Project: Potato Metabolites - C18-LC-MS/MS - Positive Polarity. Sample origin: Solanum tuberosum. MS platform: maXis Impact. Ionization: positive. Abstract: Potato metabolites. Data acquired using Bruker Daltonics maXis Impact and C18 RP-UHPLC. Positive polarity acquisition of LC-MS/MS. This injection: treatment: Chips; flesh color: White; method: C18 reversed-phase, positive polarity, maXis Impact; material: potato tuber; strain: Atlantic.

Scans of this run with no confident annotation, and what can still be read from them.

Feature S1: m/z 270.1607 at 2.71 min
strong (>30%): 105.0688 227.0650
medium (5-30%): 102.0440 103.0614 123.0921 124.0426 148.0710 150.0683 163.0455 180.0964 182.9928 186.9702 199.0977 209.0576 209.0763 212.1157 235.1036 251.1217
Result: By mass alone: 123.0921 C7H11N2+. No confident formula. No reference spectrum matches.

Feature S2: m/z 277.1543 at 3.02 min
strong (>30%): 105.0694 [C8H9+] 185.1075 [C12H13N2+] 199.1231 [C13H15N2+] 277.1546 [C15H21N2O3+ precursor]
medium (5-30%): 103.0538 [C8H7+] 106.0710 118.0683 133.0765 [C8H9N2+] 149.1061 [C9H13N2+] 151.0882 173.1057 175.1251 189.1335 203.1185 [C12H15N2O+] 221.1272 [C12H17N2O2+] 241.1323 [C15H17N2O+] 259.1447 [C15H19N2O2+] 261.1566
Result: Best ion formula, uncertain: C15H21N2O3+.

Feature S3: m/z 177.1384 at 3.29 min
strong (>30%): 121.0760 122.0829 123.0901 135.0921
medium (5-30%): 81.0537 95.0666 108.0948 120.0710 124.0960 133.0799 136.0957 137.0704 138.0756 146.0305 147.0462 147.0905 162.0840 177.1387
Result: Ion C11H17N2+, likely [M+H]+ of C11H16N2; structure open.

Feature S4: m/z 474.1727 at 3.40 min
strong (>30%): 284.1147 327.1203 345.1308 [C15H17N6O4+]
medium (5-30%): 108.0411 126.0616 147.0969 152.0773 164.1147 192.0629 203.1129 [C7H15N4O3+] 214.0970 [C12H12N3O+] 259.1166 285.1175 302.1235 310.1551 [C18H20N3O2+] 328.1231 346.1311 [C19H16N5O2+] 472.2370
Result: [M+H]+ of C20H23N7O7; a weak lead is Folinic acid, Nc1nc(=O)c2c([nH]1)NCC(CNc1ccc(C(=O)NC(CCC(=O)O)C(=O)O)cc1)N2C=O or something close to it.
Structure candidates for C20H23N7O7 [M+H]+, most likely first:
Folinic acid, Nc1nc(=O)c2c([nH]1)NCC(CNc1ccc(C(=O)NC(CCC(=O)O)C(=O)O)cc1)N2C=O (34%)
10-Formyltetrahydrofolate, Nc1nc2c(c(=O)[nH]1)NC(CN(C=O)c1ccc(C(=O)NC(CCC(=O)O)C(=O)O)cc1)CN2 (24%)
CN1C(=O)c2nc(N)nc(=O)n2CC1CNc1ccc(C(=O)NC(CCC(=O)O)C(=O)O)cc1 (8%)
not listed (34%)

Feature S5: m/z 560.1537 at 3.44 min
strong (>30%): 127.0413 [C9H5N+•] 162.0202 179.0480 233.0569 [C11H9N2O4+] 253.0670 285.0480 485.1241 [C20H25N2O10S+]
medium (5-30%): 129.0666 [C5H9N2O2+] 145.0620 235.0609 [C12H11O5+] 245.0627 268.1281 [C12H18N3O4+] 274.1184 [C14H16N3O3+] 282.1563 [C11H24NO7+] 289.0920 [C12H17O8+] 292.0620 548.9244 558.2512
Result: Best ion formula, uncertain: C22H30N3O12S+.
Structure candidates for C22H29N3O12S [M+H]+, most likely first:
COc1c(C(SCC(NC(=O)CCC(N)C(=O)O)C(=O)NCC(=O)O)C(O)C=O)cc2c(c1OC)OCO2 (32%)
not listed (68%)

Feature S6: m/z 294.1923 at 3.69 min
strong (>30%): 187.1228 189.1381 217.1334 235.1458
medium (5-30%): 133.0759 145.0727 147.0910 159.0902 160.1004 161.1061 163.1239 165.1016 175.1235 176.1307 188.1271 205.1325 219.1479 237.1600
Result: No confident formula. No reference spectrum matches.

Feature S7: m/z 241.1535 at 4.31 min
strong (>30%): 135.0907 [C8H11N2+] 150.0906 [C9H12NO+] 151.1236 [C9H15N2+] 163.1238 [C10H15N2+] 177.1397 [C11H17N2+] 193.1321 [C11H17N2O+] 195.1124 [C10H15N2O2+] 205.1335 [C12H17N2O+]
medium (5-30%): 137.1063 [C8H13N2+] 148.0972 [C6H14NO3+] 149.1058 150.1320 152.1258 175.1231 [C11H15N2+] 176.1276 [C8H18NO3+] 182.0997 199.1217 241.1544 [C12H21N2O3+ precursor]
Result: Best ion formula, uncertain: C12H21N2O3+.

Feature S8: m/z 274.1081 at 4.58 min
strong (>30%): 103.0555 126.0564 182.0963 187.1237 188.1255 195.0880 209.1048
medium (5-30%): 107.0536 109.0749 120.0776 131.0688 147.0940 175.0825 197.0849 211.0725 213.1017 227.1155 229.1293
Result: Best ion formula, uncertain: C15H16NO4+. Much of the strong signal is not assigned to this ion.

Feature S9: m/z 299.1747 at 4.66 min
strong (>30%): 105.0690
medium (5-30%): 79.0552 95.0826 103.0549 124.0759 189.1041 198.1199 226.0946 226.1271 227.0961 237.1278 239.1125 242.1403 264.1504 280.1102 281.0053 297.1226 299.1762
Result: By mass alone: 103.0549 C8H7+, 79.0552 C6H7+. Tentative formulas, best first: C18H23N2O2+ 0.41. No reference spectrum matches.

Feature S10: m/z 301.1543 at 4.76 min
strong (>30%): 146.0814 [C6H12NO3+] 237.1385 [C16H17N2+] 283.1419 [C17H19N2O2+]
medium (5-30%): 92.0571 97.0803 105.0657 [C3H9N2O2+] 123.0700 136.0745 [C8H10NO+] 145.0777 157.0915 160.0777 174.0956 179.0797 202.0856 [C12H12NO2+] 238.1405 272.1653 284.1473 301.1541 [C17H21N2O3+ precursor]
Result: Ion C17H21N2O3+, likely [M+H]+ of C17H20N2O3; structure open.

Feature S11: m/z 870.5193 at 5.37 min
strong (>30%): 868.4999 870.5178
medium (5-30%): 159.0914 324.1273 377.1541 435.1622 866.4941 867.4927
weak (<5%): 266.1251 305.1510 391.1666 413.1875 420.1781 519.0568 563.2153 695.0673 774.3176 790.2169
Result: By mass alone: 159.0914 C10H11N2+. Possible markers: 159.0914 (tryptophan immonium). No confident formula. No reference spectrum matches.

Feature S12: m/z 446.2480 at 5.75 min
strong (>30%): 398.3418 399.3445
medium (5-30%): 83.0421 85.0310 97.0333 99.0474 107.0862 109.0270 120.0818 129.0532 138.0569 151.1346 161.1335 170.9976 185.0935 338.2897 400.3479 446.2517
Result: By mass alone: 161.1335 C12H17+, 120.0818 C8H10N+, 107.0862 C8H11+. No confident formula. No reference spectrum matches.
